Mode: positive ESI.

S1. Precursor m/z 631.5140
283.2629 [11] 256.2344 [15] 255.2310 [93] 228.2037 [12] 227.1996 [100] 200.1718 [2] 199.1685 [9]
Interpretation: Ranked ion formulas (unconfirmed): C36H71O8+ (score 0.86, explains 72%). Top candidate: [M+H]+ of C36H70O8. Assuming C36H71O8+: assigned ions: 283.2629 C18H35O2+, 255.2310 C16H31O2+, 227.1996 C14H27O2+, 199.1685 C12H23O2+. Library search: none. Observed at 8.3 min.

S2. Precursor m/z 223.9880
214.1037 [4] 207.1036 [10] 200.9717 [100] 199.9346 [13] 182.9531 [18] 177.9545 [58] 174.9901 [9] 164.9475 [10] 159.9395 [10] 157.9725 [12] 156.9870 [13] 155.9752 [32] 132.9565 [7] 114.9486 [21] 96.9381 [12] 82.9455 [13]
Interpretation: Reads as inorganic or metal-containing ion. Estimated probability 0.80. Observed at 12.2 min.

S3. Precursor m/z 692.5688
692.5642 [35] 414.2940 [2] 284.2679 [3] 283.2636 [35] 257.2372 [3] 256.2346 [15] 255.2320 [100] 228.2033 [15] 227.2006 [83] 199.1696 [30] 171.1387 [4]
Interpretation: Ion C38H78NO9+, likely [M+NH4]+ of C38H74O9; structure open. Observed at 8.2 min.

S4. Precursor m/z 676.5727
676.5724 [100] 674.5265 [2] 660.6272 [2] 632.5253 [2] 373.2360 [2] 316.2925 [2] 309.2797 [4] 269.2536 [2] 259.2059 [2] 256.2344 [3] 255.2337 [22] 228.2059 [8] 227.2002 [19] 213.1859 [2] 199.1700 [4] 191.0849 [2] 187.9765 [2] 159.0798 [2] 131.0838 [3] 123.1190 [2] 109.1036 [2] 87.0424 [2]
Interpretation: Tentative composition C38H78NO8+. A better scan would help confirm this. Observed at 8.3 min.

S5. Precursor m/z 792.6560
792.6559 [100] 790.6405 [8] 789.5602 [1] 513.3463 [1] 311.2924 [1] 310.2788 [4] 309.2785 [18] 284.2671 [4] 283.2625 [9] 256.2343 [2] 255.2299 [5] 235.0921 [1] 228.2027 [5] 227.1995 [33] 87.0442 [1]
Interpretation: Tentative composition C44H90NO10+. Estimated probability 0.59. Observed at 8.5 min.
Peak assignments: 792.6559 = C44H90NO10+ precursor; 309.2785 = C20H37O2+; 283.2625 = C18H35O2+; 255.2299 = C16H31O2+; 227.1995 = C14H27O2+
Chance of each structure for C44H86O10 [M+NH4]+: CCCCCCCCCCCCCCCCCC(=O)OCCOCCOCCOCCOCCOCCOCCOC(=O)CCCCCCCCCCC 44%; not listed 56%

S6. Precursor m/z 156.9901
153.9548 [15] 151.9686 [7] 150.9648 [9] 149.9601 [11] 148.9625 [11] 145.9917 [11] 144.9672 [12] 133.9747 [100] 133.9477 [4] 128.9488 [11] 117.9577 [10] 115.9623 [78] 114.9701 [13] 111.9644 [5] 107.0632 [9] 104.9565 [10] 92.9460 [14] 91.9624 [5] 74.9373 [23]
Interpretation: Reads as inorganic or metal-containing ion. Estimated probability 0.80. Observed at 12.7 min.

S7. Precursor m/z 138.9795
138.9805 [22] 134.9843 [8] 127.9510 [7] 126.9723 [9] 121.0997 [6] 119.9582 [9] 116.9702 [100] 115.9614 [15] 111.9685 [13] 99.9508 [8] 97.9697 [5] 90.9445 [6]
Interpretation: Reads as inorganic or metal-containing ion. Estimated probability 0.80. Observed at 12.7 min.

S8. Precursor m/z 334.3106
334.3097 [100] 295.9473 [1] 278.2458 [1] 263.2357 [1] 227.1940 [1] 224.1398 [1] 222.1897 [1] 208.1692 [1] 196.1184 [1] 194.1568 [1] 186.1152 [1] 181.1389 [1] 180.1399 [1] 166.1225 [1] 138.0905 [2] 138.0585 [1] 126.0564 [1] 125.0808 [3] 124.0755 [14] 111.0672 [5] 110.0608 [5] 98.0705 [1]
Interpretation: Ion formula C22H40NO+; adduct and structure open. A better scan would help confirm this. Estimated probability 0.97. Observed at 8.1 min.
Peak assignments: 334.3097 = C22H40NO+ precursor; 278.2458 = C18H32NO+ loss of C4H8; 263.2357 = C18H31O+ loss of C4H9N; 208.1692 = C13H22NO+; 166.1225 = C10H16NO+; 138.0905 = C8H12NO+; 124.0755 = C7H10NO+

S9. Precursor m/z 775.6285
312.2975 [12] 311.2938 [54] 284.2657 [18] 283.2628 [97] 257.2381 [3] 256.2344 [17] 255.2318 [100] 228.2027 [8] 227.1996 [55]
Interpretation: Tentative composition C44H87O10+. This ion alone may not settle the call. Estimated probability 0.67. Observed at 8.9 min.
Peak assignments: 311.2938 = C20H39O2+; 283.2628 = C18H35O2+; 255.2318 = C16H31O2+; 227.1996 = C14H27O2+

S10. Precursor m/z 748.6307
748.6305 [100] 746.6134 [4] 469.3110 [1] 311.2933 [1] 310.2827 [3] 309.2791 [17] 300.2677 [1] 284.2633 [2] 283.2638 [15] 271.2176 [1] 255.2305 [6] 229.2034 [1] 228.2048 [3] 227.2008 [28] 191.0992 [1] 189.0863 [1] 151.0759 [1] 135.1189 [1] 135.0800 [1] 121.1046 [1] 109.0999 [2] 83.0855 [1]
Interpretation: Tentative composition C42H86NO9+. Observed at 8.6 min.

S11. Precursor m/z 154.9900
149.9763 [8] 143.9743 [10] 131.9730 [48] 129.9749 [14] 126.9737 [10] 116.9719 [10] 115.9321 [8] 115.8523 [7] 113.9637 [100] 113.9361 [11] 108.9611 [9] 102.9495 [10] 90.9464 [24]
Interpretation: Reads as inorganic or metal-containing ion. Estimated probability 0.80. Observed at 10.8 min.

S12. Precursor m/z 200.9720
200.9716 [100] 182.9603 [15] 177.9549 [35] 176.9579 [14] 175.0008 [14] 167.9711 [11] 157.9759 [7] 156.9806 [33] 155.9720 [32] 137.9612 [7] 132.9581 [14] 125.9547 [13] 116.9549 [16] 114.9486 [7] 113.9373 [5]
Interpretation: Reads as inorganic or metal-containing ion. Estimated probability 0.65. Observed at 12.3 min.

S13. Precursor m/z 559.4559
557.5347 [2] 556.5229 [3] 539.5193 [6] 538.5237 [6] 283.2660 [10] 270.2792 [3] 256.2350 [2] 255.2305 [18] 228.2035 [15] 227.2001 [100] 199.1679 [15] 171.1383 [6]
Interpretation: Tentatively CCCCCCCCCCCC(=O)OCCOCCOCCOCCOC(=O)CCCCCCCCCCC or a related isomer (C32H62O7, [M+H]+). A better scan would help confirm this. Estimated probability 0.62. Observed at 8.0 min.
Peak assignments: 255.2305 = C16H31O2+; 227.2001 = C14H27O2+; 199.1679 = C12H23O2+; 171.1383 = C10H19O2+
Chance of each structure for C32H62O7 [M+H]+: CCCCCCCCCCCC(=O)OCCOCCOCCOCCOC(=O)CCCCCCCCCCC 62%; not listed 38%

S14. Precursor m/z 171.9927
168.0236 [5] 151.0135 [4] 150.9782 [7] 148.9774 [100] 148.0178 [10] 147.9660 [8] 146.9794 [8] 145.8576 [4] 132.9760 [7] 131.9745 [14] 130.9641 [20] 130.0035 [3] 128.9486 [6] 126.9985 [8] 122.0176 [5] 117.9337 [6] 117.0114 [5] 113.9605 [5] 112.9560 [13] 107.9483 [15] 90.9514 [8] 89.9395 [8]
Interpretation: Reads as inorganic or metal-containing ion. Estimated probability 0.65. Observed at 13.0 min.

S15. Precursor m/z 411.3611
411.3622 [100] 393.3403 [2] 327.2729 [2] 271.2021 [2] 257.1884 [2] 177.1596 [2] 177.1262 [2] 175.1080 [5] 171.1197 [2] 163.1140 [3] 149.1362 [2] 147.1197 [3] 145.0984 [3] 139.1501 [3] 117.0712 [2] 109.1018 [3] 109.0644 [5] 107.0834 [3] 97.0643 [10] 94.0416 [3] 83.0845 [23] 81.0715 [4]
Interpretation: Tentative composition C29H47O+. Class: Steroids and steroid derivatives. Estimated probability 0.87. Observed at 8.9 min.
Peak assignments: 411.3622 = C29H47O+ precursor; 257.1884 = C18H25O+; 177.1262 = C12H17O+; 109.0644 = C7H9O+; 97.0643 = C6H9O+; 94.0416 = C6H6O+•; 83.0845 = C6H11+
Chance of each structure for C29H46O [M+H]+: Stigmasta-4,22-dien-3-one, CCC(C=CC(C)C1CCC2C3CCC4=CC(=O)CCC4(C)C3CCC12C)C(C)C 34%; CCC(C=CC(C)C1CCC2C3CC(=O)C4=CCCCC4(C)C3CCC12C)C(C)C 9%; Stigmasta-4,6-dien-3-one, CCC(CCC(C)C1CCC2C3C=CC4=CC(=O)CCC4(C)C3CCC12C)C(C)C 8%; CC(C)=C(C)CCC(C)C1CCC2C3C(C)CC4=CC(=O)CCC4(C)C3CCC12C 7%; C#CC(CCC(C)C1CCC2C3CC=C4CC(O)CCC4(C)C3CCC12C)C(C)C 3%; not listed 39%

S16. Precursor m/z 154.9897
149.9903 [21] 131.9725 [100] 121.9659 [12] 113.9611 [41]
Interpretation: Reads as inorganic or metal-containing ion. Estimated probability 0.65. Observed at 11.3 min.

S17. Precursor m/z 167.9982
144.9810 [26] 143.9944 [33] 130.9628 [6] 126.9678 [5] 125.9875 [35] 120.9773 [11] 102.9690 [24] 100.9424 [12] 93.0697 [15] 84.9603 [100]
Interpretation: Reads as inorganic or metal-containing ion. Estimated probability 0.80. Observed at 11.1 min.

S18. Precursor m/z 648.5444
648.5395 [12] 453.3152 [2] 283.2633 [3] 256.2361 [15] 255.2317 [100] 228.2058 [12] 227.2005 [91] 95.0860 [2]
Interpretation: Ranked ion formulas (unconfirmed): C42H70N3O2+ (score 0.37, explains 40%). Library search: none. Observed at 8.3 min.

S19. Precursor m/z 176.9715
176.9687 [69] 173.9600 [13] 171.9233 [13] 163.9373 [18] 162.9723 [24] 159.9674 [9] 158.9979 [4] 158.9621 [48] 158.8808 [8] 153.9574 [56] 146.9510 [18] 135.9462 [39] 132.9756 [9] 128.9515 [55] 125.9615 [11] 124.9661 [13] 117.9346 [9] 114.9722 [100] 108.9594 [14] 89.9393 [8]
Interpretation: Reads as iron adduct ion (FeC3H7NO4+). Estimated probability 0.84. Observed at 12.9 min.

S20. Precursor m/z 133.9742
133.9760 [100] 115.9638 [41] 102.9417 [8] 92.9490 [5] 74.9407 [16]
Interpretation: Reads as inorganic or metal-containing ion. Estimated probability 0.65. Observed at 12.7 min.

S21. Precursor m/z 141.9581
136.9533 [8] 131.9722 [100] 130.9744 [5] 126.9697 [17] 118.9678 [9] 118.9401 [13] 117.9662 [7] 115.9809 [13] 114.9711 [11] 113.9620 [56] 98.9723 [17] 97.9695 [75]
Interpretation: Reads as inorganic or metal-containing ion. Estimated probability 0.80. Observed at 13.0 min.

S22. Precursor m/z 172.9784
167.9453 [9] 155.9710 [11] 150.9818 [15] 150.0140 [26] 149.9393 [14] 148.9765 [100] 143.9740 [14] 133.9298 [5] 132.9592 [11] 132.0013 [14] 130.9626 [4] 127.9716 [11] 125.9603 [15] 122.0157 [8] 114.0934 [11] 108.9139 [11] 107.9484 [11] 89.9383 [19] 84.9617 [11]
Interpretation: Reads as inorganic or metal-containing ion. Estimated probability 0.65. Observed at 10.8 min.

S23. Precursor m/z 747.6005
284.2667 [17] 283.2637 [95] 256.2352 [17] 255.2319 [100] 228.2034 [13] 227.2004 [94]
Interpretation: Tentative composition C42H83O10+. Observed at 8.5 min.

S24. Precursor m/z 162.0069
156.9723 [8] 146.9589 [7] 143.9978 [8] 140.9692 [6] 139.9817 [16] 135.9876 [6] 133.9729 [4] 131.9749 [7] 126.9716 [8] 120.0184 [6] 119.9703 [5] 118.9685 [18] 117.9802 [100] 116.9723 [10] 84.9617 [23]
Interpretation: Reads as inorganic or metal-containing ion. Estimated probability 0.65. Observed at 10.3 min.

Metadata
Organism or sample type: Homo sapiens
Acquired on: maXis
Material: feces (swab extract)
Extract: 90% ethanol
Data set: AMG 500 09202016
Accession: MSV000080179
